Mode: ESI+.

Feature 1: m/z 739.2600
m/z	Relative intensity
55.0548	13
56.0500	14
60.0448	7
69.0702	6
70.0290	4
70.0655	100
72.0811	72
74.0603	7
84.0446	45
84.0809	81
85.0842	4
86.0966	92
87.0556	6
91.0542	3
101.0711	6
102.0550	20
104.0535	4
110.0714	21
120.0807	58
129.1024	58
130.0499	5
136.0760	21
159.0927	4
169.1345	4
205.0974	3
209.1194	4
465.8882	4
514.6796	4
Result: Small ions: 136.0760 C8H10NO+, 129.1024 C6H13N2O+, 120.0807 C8H10N+, 110.0714 C5H8N3+, 102.0550 C4H8NO2+, 101.0711 C4H9N2O+, 87.0556 C3H7N2O+, 86.0966 C5H12N+, 84.0809 C5H10N+, 84.0446 C4H6NO+, 74.0603 C3H8NO+, 72.0811 C4H10N+, 70.0655 C4H8N+, 69.0702 C5H9+, 60.0448 C2H6NO+, 56.0500 C3H6N+, 55.0548 C4H7+. Possible markers: 136.0760 (tyrosine immonium), 120.0807 (phenylalanine immonium), 110.0714 (histidine immonium). Ranked ion formulas (unconfirmed): C26H47N2O22+ 0.12. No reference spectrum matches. Observed at 4.3 min.

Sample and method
Organism: Mus musculus
Acquired on: Q Exactive
Preparation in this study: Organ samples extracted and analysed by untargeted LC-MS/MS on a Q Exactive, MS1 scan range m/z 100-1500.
This injection: sex: female
Data set: ABX 3D Mouse Plates 22-28
Repository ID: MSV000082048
